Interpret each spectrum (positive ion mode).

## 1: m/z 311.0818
156.0768 (100, C6H10N3O2+ (loss of C6H5NO2S)), 156.0119 (37, C6H6NO2S+ (loss of C6H9N3O2)), 108.0447 (35, C6H6NO+), 311.0809 (19, C12H15N4O4S+ precursor), 92.0501 (16, C6H6N+), 154.0629 (12), 245.1030 (10, C12H13N4O2+ (loss of H2O2S)), 155.0686 (9), 218.0239 (9, C6H8N3O4S+ (loss of C6H7N)), 173.0592 (9), 157.0798 (7), 127.0513 (4, C5H7N2O2+ (loss of C7H8N2O2S)), 230.0805 (4), 157.0150 (3)
Result: [M+H]+ of C12H14N4O4S, probably Sulfadimethoxine, COc1cc(NS(=O)(=O)c2ccc(N)cc2)nc(OC)n1. Likely class: Benzene and substituted derivatives. Confidence 0.79. It comes off at 4.4 min.
Candidates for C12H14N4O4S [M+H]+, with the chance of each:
- Sulfadimethoxine, COc1cc(NS(=O)(=O)c2ccc(N)cc2)nc(OC)n1, p=79%
- sulphamoprine, COc1cc(OC)nc(NS(=O)(=O)c2ccc(N)cc2)n1, p=9%
- Sulfadoxine, COc1ncnc(NS(=O)(=O)c2ccc(N)cc2)c1OC, p=5%
- something else, p=7%

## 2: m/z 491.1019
241.0877 (100, C15H13O3+), 213.0916 (71, C14H13O2+), 107.0498 (68, C7H7O+), 195.0807 (45, C14H11O+), 185.0971 (32, C13H13O+), 167.0861 (27, C13H11+), 214.0956 (14), 157.1011 (14, C12H13+), 242.0884 (12), 196.0859 (10), 339.0540 (9, C15H15O7S+ (loss of C8H8O3)), 259.0964 (9, C15H15O4+), 223.0753 (8, C15H11O2+), 197.0956 (6)
Result: Tentatively C=C1C(=O)OC2C3C(COC(=O)Cc4ccc(O)cc4)=CC(=O)C3=C(C)CC(OS(=O)(=O)O)C12 or a related isomer (C23H22O10S, [M+H]+). Confidence 0.50. It comes off at 4.4 min.
Candidates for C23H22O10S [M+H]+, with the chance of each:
- C=C1C(=O)OC2C3C(COS(=O)(=O)O)=CC(=O)C3=C(C)CC(OC(=O)Cc3ccc(O)cc3)C12, p=28%
- C=C1C(=O)OC2C3C(COC(=O)Cc4ccc(O)cc4)=CC(=O)C3=C(C)CC(OS(=O)(=O)O)C12, p=21%
- something else, p=51%

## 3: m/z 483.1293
241.0861 (100, C15H13O3+), 213.0915 (71, C14H13O2+), 185.0967 (45, C13H13O+), 195.0810 (39, C14H11O+), 242.0893 (18), 214.0950 (14), 167.0861 (14, C13H11+), 198.0676 (14, C13H10O2+•), 157.1014 (11, C12H13+), 196.0869 (10), 197.0960 (9, C14H13O+), 223.0771 (9, C15H11O2+), 171.0801 (9, C12H11O+), 187.0773 (8, C12H11O2+)
Result: [M+H]+ of C25H22O10; probably lactucopicrin, C=C1C(=O)OC2C3C(COC(=O)C(=O)O)=CC(=O)C3=C(C)CC(OC(=O)Cc3ccc(O)cc3)C12 or a near isomer. Confidence 0.80. It comes off at 4.5 min.
Candidates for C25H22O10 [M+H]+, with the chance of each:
- lactucopicrin, C=C1C(=O)OC2C3C(COC(=O)C(=O)O)=CC(=O)C3=C(C)CC(OC(=O)Cc3ccc(O)cc3)C12, p=48%
- something else, p=52%

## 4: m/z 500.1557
241.0864 (100, C15H13O3+), 213.0903 (52), 331.0894 (18, C13H17NO9+•), 185.0942 (16), 242.0884 (15), 195.0814 (14, C14H11O+), 167.0869 (9, C13H11+), 214.0947 (7), 198.0683 (6), 197.0979 (6, C14H13O+), 199.0748 (5), 157.0999 (5), 223.0715 (5), 243.1056 (5)
Result: Tentatively lactucopicrin, C=C1C(=O)OC2C3C(COC(=O)C(=O)O)=CC(=O)C3=C(C)CC(OC(=O)Cc3ccc(O)cc3)C12 or a related isomer (C25H22O10, [M+NH4]+). Likely class: Carboxylic acids and derivatives. Confidence 0.62. It comes off at 4.5 min.
Candidates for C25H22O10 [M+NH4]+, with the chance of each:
- lactucopicrin, C=C1C(=O)OC2C3C(COC(=O)C(=O)O)=CC(=O)C3=C(C)CC(OC(=O)Cc3ccc(O)cc3)C12, p=18%
- something else, p=82%

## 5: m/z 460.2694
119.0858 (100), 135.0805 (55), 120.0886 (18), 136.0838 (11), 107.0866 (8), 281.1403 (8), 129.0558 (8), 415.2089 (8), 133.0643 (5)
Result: Fragments with one fitting formula: 129.0558 C6H9O3+, 119.0858 C9H11+, 107.0866 C8H11+. Formula: undetermined. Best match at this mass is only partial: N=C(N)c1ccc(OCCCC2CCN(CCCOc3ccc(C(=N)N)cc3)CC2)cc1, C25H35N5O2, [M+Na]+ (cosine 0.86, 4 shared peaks). It comes off at 6.3 min.

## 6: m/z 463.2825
337.2747 (100, C21H37O3+ (loss of C2H7O4P)), 338.2795 (29), 127.0160 (10, C2H8O4P+), 201.0543 (9), 155.0118 (8, C3H8O5P+), 98.9847 (8, H4O4P+), 183.0415 (7, C5H12O5P+), 109.1024 (7, C8H13+), 95.0849 (6, C7H11+), 263.2370 (5, C18H31O+), 81.0708 (4), 147.1178 (4), 133.1019 (4), 135.1167 (3)
Result: Tentatively CCCCCC=CCC=CCCCCCCCC(=O)OCC(O)COP(=O)(O)OCC or a related isomer (C23H43O7P, [M+H]+). Confidence 0.53. It comes off at 7.4 min.
Candidates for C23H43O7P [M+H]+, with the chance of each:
- CCCCCC=CCC=CCCCCCCCC(=O)OCC(O)COP(=O)(O)OCC, p=41%
- CCCCCC=CCC=CCCCCCCCC(=O)OC(CO)COP(=O)(O)OCC (in silico), p=5%
- something else, p=54%

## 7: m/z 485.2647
148.9984 (100, C2H7NaO4P+), 337.2739 (68), 485.2657 (35, C23H43NaO7P+ precursor), 338.2776 (21), 339.2825 (7), 223.0355 (7, C5H13NaO6P+), 359.2602 (7), 81.0697 (6, C6H9+), 109.1012 (6, C8H13+), 95.0880 (5), 123.1193 (4), 83.0861 (4, C6H11+), 338.2194 (4)
Result: Tentatively CCCCCC=CCC=CCCCCCCCC(=O)OCC(O)COP(=O)(O)OCC or a related isomer (C23H43O7P, [M+Na]+). Likely class: Glycerophospholipids. Confidence 0.52. It comes off at 7.4 min.
Candidates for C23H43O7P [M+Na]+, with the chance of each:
- CCCCCC=CCC=CCCCCCCCC(=O)OCC(O)COP(=O)(O)OCC, p=35%
- CCCCCC=CCC=CCCCCCCCC(=O)OCC(O)COP(=O)(OC)OC (in silico), p=7%
- something else, p=58%

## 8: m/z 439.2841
313.2747 (100, C19H37O3+ (loss of C2H7O4P)), 183.0421 (43, C5H12O5P+), 155.0112 (40, C3H8O5P+), 314.2785 (24), 127.0152 (23, C2H8O4P+), 98.9852 (18, H4O4P+), 201.0545 (7), 109.1009 (5, C8H13+), 184.0495 (5), 95.0860 (4), 313.2276 (4)
Result: Tentatively CCCCCCCCCCCCCCCC(=O)OCC(O)COP(=O)(O)OCC or a related isomer (C21H43O7P, [M+H]+). Confidence 0.69. It comes off at 7.8 min.
Candidates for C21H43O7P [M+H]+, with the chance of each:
- CCCCCCCCCCCCCCCC(=O)OCC(O)COP(=O)(O)OCC, p=69%
- CCCCCCCCCCCCCCCC(=O)OCC(O)COP(=O)(OC)OC, p=7%
- something else, p=24%

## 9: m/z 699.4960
573.4875 (100, C37H65O4+ (loss of C2H7O4P)), 574.4916 (35), 183.0425 (11, C5H12O5P+), 575.4968 (10), 261.2219 (9, C18H29O+), 95.0857 (8, C7H11+), 135.1183 (8, C10H15+), 109.1014 (8, C8H13+), 313.2766 (7, C19H37O3+), 239.2365 (7, C16H31O+), 335.2620 (6), 97.1041 (4), 184.0764 (4), 121.0995 (4)
Result: Tentatively CCC=CCC=CCC=CCCCCCCCC(=O)OC(COC(=O)CCCCCCCCCCCCCCC)COP(=O)(O)OCC or a related isomer (C39H71O8P, [M+H]+). Confidence 0.68. It comes off at 8.1 min.
Candidates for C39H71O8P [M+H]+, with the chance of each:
- CCC=CCC=CCC=CCCCCCCCC(=O)OC(COC(=O)CCCCCCCCCCCCCCC)COP(=O)(O)OCC, p=68%
- CCC=CCC=CCC=CCCCCCCCC(=O)OCC(COP(=O)(O)OCC)OC(=O)CCCCCCCCCCCCCCC (in silico), p=4%
- something else, p=28%

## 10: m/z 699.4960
573.4882 (100, C37H65O4+ (loss of C2H7O4P)), 574.4921 (40), 313.2740 (13, C19H37O3+), 575.4945 (10), 261.2205 (8), 183.0420 (8, C5H12O5P+), 335.2573 (8), 239.2380 (7, C16H31O+), 135.1175 (5, C10H15+), 149.1350 (5), 95.0856 (5, C7H11+), 147.1156 (5), 317.2458 (4), 131.0889 (3)
Result: Tentatively CCC=CCC=CCC=CCCCCCCCC(=O)OC(COC(=O)CCCCCCCCCCCCCCC)COP(=O)(O)OCC or a related isomer (C39H71O8P, [M+H]+). Likely class: Glycerophospholipids. Confidence 0.68. It comes off at 8.6 min.
Candidates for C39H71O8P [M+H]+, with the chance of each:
- CCC=CCC=CCC=CCCCCCCCC(=O)OC(COC(=O)CCCCCCCCCCCCCCC)COP(=O)(O)OCC, p=68%
- CCC=CCC=CCC=CCCCCCCCC(=O)OCC(COP(=O)(O)OCC)OC(=O)CCCCCCCCCCCCCCC (in silico), p=4%
- something else, p=28%

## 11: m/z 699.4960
573.4873 (100, C37H65O4+ (loss of C2H7O4P)), 574.4905 (55), 575.5027 (14, C37H67O4+ (loss of C2H5O4P)), 313.2736 (12, C19H37O3+), 239.2396 (10, C16H31O+), 261.2227 (10, C18H29O+), 335.2594 (7, C21H35O3+), 183.0426 (6, C5H12O5P+), 135.1167 (5, C10H15+), 121.1025 (5, C9H13+), 161.1329 (5, C12H17+), 317.2533 (4), 107.0866 (4, C8H11+), 95.0856 (4, C7H11+)
Result: Tentatively CCC=CCC=CCC=CCCCCCCCC(=O)OC(COC(=O)CCCCCCCCCCCCCCC)COP(=O)(O)OCC or a related isomer (C39H71O8P, [M+H]+). Confidence 0.68. It comes off at 9.1 min.
Candidates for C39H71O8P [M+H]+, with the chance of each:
- CCC=CCC=CCC=CCCCCCCCC(=O)OC(COC(=O)CCCCCCCCCCCCCCC)COP(=O)(O)OCC, p=68%
- CCC=CCC=CCC=CCCCCCCCC(=O)OCC(COP(=O)(O)OCC)OC(=O)CCCCCCCCCCCCCCC (in silico), p=4%
- something else, p=28%

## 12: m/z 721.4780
577.5203 (100), 148.9982 (76, C2H7NaO4P+), 595.4694 (54), 721.4805 (54, C39H71NaO8P+ precursor), 578.5231 (49), 596.4750 (19), 573.4886 (18), 599.5048 (12, C37H68NaO4+ (loss of C2H3O4P)), 239.2368 (10, C16H31O+), 575.5011 (10), 579.5299 (10), 465.2362 (9), 574.4906 (9), 549.4863 (8, C33H66NaO4+ (loss of C6H5O4P))
Result: Best ion formula, uncertain: C39H71NaO8P+. Confidence 0.58. It comes off at 9.4 min.

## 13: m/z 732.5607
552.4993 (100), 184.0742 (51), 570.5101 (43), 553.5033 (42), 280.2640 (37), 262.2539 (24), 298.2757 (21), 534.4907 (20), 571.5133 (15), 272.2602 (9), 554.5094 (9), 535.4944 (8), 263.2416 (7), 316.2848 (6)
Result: Losses from the precursor: C6H10O5 to 570.5101, C6H12O6 to 552.4993. Formula: undetermined. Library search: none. It comes off at 9.7 min.

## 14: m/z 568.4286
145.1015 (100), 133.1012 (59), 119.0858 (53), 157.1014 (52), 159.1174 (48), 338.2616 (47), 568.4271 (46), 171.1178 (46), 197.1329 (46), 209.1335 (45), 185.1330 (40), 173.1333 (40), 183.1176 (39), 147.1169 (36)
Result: Fragments with one fitting formula: 173.1333 C13H17+, 171.1178 C13H15+, 159.1174 C12H15+, 157.1014 C12H13+, 147.1169 C11H15+, 145.1015 C11H13+, 133.1012 C10H13+, 119.0858 C9H11+. Tentative formulas, best first: C36H59NO2P+ (score 0.09, explains 100%). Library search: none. It comes off at 9.7 min.

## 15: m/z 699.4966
573.4888 (100, C37H65O4+ (loss of C2H7O4P)), 574.4922 (43), 575.4995 (15), 313.2736 (12, C19H37O3+), 261.2223 (9, C18H29O+), 239.2397 (9), 183.0420 (7, C5H12O5P+), 135.1162 (6), 121.1020 (5, C9H13+), 109.1014 (5, C8H13+), 576.5045 (4), 335.2587 (4), 599.5047 (4), 155.0112 (3)
Result: Tentatively CCC=CCC=CCC=CCCCCCCCC(=O)OC(COC(=O)CCCCCCCCCCCCCCC)COP(=O)(O)OCC or a related isomer (C39H71O8P, [M+H]+). Confidence 0.68. It comes off at 9.7 min.
Candidates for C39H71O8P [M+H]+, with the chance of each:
- CCC=CCC=CCC=CCCCCCCCC(=O)OC(COC(=O)CCCCCCCCCCCCCCC)COP(=O)(O)OCC, p=68%
- CCC=CCC=CCC=CCCCCCCCC(=O)OCC(COP(=O)(O)OCC)OC(=O)CCCCCCCCCCCCCCC (in silico), p=4%
- something else, p=28%

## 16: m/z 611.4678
335.2600 (100, C21H35O3+), 337.2745 (75, C21H37O3+), 611.4678 (70, C39H63O5+ precursor), 261.2239 (57, C18H29O+), 597.4904 (47), 259.2065 (38, C18H27O+), 161.1338 (35, C12H17+), 173.1327 (33, C13H17+), 109.1024 (32, C8H13+), 147.1184 (32, C11H15+), 121.1010 (32, C9H13+), 159.1200 (29), 149.1341 (27, C11H17+), 135.1181 (25, C10H15+)
Result: Best ion formula, uncertain: C39H63O5+. It comes off at 9.9 min.

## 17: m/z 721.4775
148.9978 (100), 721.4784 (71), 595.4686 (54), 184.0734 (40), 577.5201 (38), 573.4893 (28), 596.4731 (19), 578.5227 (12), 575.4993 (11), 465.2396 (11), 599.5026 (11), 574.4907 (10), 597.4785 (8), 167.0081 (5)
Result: Tentative formulas, best first: C39H71NaO8P+ (score 0.26, explains 92%). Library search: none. It comes off at 10.0 min.

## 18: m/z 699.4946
573.4875 (100, C37H65O4+ (loss of C2H7O4P)), 574.4905 (41), 575.5001 (17), 313.2752 (12, C19H37O3+), 183.0426 (9, C5H12O5P+), 239.2382 (8, C16H31O+), 261.2227 (8, C18H29O+), 335.2563 (6), 121.1017 (5, C9H13+), 576.5061 (5), 135.1182 (4, C10H15+), 317.2470 (4), 155.0127 (4), 95.0869 (3)
Result: Tentatively CCC=CCC=CCC=CCCCCCCCC(=O)OC(COC(=O)CCCCCCCCCCCCCCC)COP(=O)(O)OCC or a related isomer (C39H71O8P, [M+H]+). Likely class: Glycerophospholipids. Confidence 0.68. It comes off at 10.2 min.
Candidates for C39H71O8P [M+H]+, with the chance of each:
- CCC=CCC=CCC=CCCCCCCCC(=O)OC(COC(=O)CCCCCCCCCCCCCCC)COP(=O)(O)OCC, p=68%
- CCC=CCC=CCC=CCCCCCCCC(=O)OCC(COP(=O)(O)OCC)OC(=O)CCCCCCCCCCCCCCC (in silico), p=4%
- something else, p=28%

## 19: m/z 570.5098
552.4995 (100, C34H66NO4+ (loss of H2O)), 280.2640 (91, C18H34NO+), 262.2529 (81, C18H32N+), 298.2750 (49, C18H36NO2+), 553.5016 (46), 534.4888 (28, C34H64NO3+ (loss of 2 H2O)), 281.2680 (21), 263.2427 (18), 272.2596 (15, C16H34NO2+), 245.2282 (13, C18H29+), 250.2542 (11, C17H32N+), 570.5123 (10, C34H68NO5+ precursor), 535.4920 (10), 299.2776 (9)
Result: Likely formula C34H67NO5 ([M+H]+, ion C34H68NO5+). Confidence 0.99. It comes off at 10.3 min.

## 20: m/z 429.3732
165.0908 (100, C10H13O2+), 191.1069 (21, C12H15O2+), 164.0816 (18), 166.0946 (18), 205.1243 (17, C13H17O2+), 429.3733 (14, C29H49O2+ precursor), 149.0981 (14), 163.1116 (11, C11H15O+), 233.1544 (8, C15H21O2+ (loss of C14H28)), 177.0914 (8, C11H13O2+), 219.1338 (8), 175.1103 (7), 317.2534 (6), 177.1288 (5, C12H17O+)
Result: Likely formula C29H48O2 ([M+H]+, ion C29H49O2+). Confidence 0.73. It comes off at 10.4 min.
Candidates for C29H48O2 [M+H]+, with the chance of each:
- C=C(C)CCCC(C)CCCC(C)CCCC1(C)CCc2c(C)c(O)c(C)c(C)c2O1, p=30%
- C=C(C)C(CCC(C)CCCC(C)C)CCC1(C)CCc2c(C)c(O)c(C)c(C)c2O1, p=3%
- something else, p=67%

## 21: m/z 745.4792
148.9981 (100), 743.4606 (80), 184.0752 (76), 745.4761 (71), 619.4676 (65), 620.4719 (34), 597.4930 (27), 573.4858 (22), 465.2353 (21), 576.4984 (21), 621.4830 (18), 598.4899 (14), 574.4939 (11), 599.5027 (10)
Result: Formula: undetermined. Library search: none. It comes off at 10.7 min.

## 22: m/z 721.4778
148.9972 (100, C2H7NaO4P+), 719.4597 (97), 721.4772 (79, C39H71NaO8P+ precursor), 595.4706 (48), 573.4889 (28), 597.4856 (26, C37H66NaO4+ (loss of C2H5O4P)), 596.4774 (19), 598.4867 (11), 465.2369 (11, C23H39NaO6P+), 575.5016 (11), 463.2194 (10), 549.4839 (9), 593.4537 (7), 576.5172 (7)
Result: Likely formula C39H71O8P ([M+Na]+, ion C39H71NaO8P+). Likely class: Glycerophospholipids. This scan alone may not settle the call. Confidence 0.91. It comes off at 11.2 min.
Candidates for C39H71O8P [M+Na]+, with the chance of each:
- CCC=CCC=CCC=CCCCCCCCC(=O)OC(COC(=O)CCCCCCCCCCCCCCC)COP(=O)(O)OCC, p=30%
- CCC=CCC=CCC=CCCCCCCCC(=O)OCC(COP(=O)(O)OCC)OC(=O)CCCCCCCCCCCCCCC (in silico), p=5%
- CCCCC=CCCCCCCCC(=O)OCC(COP(=O)(O)OCC)OC(=O)CCCCCCCCCC=CCC=CCCCCC, p=5%
- something else, p=60%

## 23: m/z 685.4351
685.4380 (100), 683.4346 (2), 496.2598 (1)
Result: Composition C42H63NaO4P+; not identified further. This ion alone may not settle the call. It comes off at 11.7 min.

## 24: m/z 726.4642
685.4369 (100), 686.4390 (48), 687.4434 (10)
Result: Tentative formulas, best first: C35H68NO14+ (score 0.25, explains 88%). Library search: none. It comes off at 11.8 min.

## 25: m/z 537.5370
282.2802 (100, C18H36NO+), 299.3044 (21), 283.2827 (21), 281.2966 (15, C18H37N2+), 537.5369 (7, C34H69N2O2+ precursor), 300.3104 (5), 284.2913 (3)
Result: Tentatively N-[2-(hexadecanoylamino)ethyl]hexadecanamide, CCCCCCCCCCCCCCCC(=O)NCCNC(=O)CCCCCCCCCCCCCCC or a related isomer (C34H68N2O2, [M+H]+). Likely class: Fatty Acyls. Confidence 0.68. It comes off at 12.0 min.
Candidates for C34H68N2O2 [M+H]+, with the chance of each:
- N-[2-(hexadecanoylamino)ethyl]hexadecanamide, CCCCCCCCCCCCCCCC(=O)NCCNC(=O)CCCCCCCCCCCCCCC, p=68%
- something else, p=32%

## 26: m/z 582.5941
282.2802 (100, C18H36NO+), 299.3058 (52, C18H39N2O+), 281.2961 (30, C18H37N2+), 537.5388 (24, C34H69N2O2+ (loss of C2H7N)), 283.2820 (22), 300.3083 (9), 538.5380 (7)
Result: [M+NH4]+ of C36H72N2O2; probably N-[2-(hexadecanoylamino)ethyl]octadecanamide, CCCCCCCCCCCCCCCCCC(=O)NCCNC(=O)CCCCCCCCCCCCCCC or a near isomer. Confidence 0.71. It comes off at 12.0 min.
Candidates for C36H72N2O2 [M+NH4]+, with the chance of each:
- N-[2-(hexadecanoylamino)ethyl]octadecanamide, CCCCCCCCCCCCCCCCCC(=O)NCCNC(=O)CCCCCCCCCCCCCCC, p=71%
- something else, p=29%

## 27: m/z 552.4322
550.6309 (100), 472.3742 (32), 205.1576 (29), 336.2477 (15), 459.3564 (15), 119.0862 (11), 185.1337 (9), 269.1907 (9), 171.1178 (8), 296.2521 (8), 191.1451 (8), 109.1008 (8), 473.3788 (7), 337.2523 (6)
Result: Fragments with one fitting formula: 171.1178 C13H15+, 119.0862 C9H11+. Formula: undetermined. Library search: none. It comes off at 12.1 min.

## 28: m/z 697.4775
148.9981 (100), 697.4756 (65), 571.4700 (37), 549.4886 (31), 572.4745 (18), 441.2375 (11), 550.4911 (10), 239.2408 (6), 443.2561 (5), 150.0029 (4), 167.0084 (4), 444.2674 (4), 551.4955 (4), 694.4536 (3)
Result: Tentative formulas, best first: C37H71NaO8P+ (score 0.24, explains 92%). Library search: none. It comes off at 12.5 min.

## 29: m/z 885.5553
607.2556 (100, C35H35N4O6+), 547.2348 (70, C33H31N4O4+), 885.5539 (62, C55H73N4O6+ precursor), 608.2572 (43), 548.2383 (27), 606.2487 (23, C35H34N4O6+•), 609.2623 (8), 579.2647 (7, C34H35N4O5+), 547.1804 (5), 549.2466 (4), 607.1863 (4), 857.5647 (3)
Result: Likely formula C55H72N4O6 ([M+H]+, ion C55H73N4O6+). Likely class: Tetrapyrroles and derivatives. Confidence 0.90. It comes off at 12.9 min.
Candidates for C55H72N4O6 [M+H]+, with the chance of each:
- C=CC1=C(C)C2=NC1=CC1=NC(=C(CC)C1=CO)C=c1[nH]c3c(c1C)C(=O)C(C(=O)OC)C=3C1=NC(=C2)C(C)C1CCC(=O)OCC=C(C)CCCC(C)CCCC(C)CCCC(C)C, p=30%
- C=CC1=C(C)C2=NC1=CC1=NC(=CC3=NC4=C(C5=NC(=C2)C(C)C5CCC(=O)OCC=C(C)CCCC(C)CCCC(C)CCCC(C)C)C(O)(C(=O)OC)C(=O)C4=C3C)C(CC)=C1C, p=7%
- C=CC1=C2C=C3N=C(C=c4[nH]c5c(c4C)C(=O)C(C(=O)OC)C=5C4=NC(=CC(=N2)C1=CO)C(C)C4CCC(=O)OCC=C(C)CCCC(C)CCCC(C)CCCC(C)C)C(CC)=C3C, p=4%
- something else, p=59%

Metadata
Source given for the study: food metagenome
MS platform: maXis
Method: dilution 1x
Material: escarole
Study: GFOP - subsets - Qemistree
Repository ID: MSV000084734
